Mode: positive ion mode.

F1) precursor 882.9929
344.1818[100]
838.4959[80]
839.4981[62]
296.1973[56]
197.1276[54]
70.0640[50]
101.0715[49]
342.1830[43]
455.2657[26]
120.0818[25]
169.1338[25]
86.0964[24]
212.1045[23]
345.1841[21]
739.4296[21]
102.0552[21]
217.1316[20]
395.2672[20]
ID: Small ions: 169.1338 C9H17N2O+, 102.0552 C4H8NO2+, 101.0715 C4H9N2O+, 86.0964 C5H12N+. Formula: undetermined. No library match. Retention time: 10.7 min.

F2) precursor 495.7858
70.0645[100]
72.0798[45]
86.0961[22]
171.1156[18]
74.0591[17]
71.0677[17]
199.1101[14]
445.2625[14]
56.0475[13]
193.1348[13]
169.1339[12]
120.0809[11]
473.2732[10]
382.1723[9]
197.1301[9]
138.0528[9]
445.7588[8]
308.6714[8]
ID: Small ions: 169.1339 C9H17N2O+, 120.0809 C8H10N+, 86.0961 C5H12N+, 70.0645 C4H8N+. Formula: undetermined. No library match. Retention time: 10.8 min.

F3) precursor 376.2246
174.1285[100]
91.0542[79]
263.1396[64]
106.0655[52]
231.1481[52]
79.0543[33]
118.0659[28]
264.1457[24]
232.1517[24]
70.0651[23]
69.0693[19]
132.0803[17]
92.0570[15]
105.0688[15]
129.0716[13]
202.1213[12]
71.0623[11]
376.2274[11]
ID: Tentative composition C20H30N3O4+. A better scan would help confirm this. Retention time: 10.8 min.
Assigned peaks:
376.2274 = C20H30N3O4+ (precursor)
263.1396 = C14H19N2O3+
174.1285 = C12H16N+
132.0803 = C9H10N+
118.0659 = C8H8N+
106.0655 = C7H8N+
91.0542 = C7H7+
79.0543 = C6H7+
70.0651 = C4H8N+
69.0693 = C5H9+

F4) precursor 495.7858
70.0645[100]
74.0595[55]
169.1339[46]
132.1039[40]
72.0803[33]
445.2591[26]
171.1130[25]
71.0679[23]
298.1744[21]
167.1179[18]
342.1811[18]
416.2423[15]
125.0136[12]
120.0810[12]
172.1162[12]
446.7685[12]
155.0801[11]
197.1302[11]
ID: Small ions: 171.1130 C8H15N2O2+, 169.1339 C9H17N2O+, 120.0810 C8H10N+, 74.0595 C3H8NO+, 72.0803 C4H10N+, 70.0645 C4H8N+. Formula: undetermined. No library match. Retention time: 10.8 min.

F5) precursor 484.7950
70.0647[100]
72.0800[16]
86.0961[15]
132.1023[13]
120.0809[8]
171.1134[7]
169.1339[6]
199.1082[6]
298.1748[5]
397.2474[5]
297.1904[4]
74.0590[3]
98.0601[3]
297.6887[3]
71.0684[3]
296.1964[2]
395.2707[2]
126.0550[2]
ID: Small ions: 171.1134 C8H15N2O2+, 169.1339 C9H17N2O+, 132.1023 C6H14NO2+, 120.0809 C8H10N+, 86.0961 C5H12N+, 70.0647 C4H8N+. Formula: undetermined. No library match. Retention time: 10.7 min.

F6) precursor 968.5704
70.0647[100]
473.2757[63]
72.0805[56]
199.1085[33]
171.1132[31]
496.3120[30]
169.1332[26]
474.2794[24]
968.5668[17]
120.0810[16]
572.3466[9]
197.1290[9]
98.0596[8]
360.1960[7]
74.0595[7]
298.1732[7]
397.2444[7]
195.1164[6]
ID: Small ions: 171.1132 C8H15N2O2+, 120.0810 C8H10N+, 74.0595 C3H8NO+, 72.0805 C4H10N+, 70.0647 C4H8N+. Formula: undetermined. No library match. Retention time: 10.7 min.

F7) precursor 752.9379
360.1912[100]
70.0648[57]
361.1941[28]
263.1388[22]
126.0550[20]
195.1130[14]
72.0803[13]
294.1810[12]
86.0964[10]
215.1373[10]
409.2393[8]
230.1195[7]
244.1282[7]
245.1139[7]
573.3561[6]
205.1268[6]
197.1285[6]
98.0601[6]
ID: Small ions: 126.0550 C6H8NO2+, 98.0601 C5H8NO+, 86.0964 C5H12N+, 72.0803 C4H10N+, 70.0648 C4H8N+. Formula: undetermined. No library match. Retention time: 10.7 min.

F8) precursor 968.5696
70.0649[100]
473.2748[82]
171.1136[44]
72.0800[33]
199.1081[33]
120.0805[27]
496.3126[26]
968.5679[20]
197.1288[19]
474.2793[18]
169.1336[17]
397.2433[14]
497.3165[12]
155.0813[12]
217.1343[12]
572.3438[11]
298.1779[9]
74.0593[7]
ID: Small ions: 120.0805 C8H10N+, 70.0649 C4H8N+. Formula: undetermined. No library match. Retention time: 10.7 min.

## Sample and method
Sample origin: Pseudomonas aeruginosa
Acquired on: timsTOF Pro
Run details: time: grown to OD600 about 2; medium: LB medium; strain: isolate Psae1837; extract: methanol; material: bacterial cell pellet; method: reversed-phase C18 LC-MS, ESI positive, timsTOF Pro
Dataset: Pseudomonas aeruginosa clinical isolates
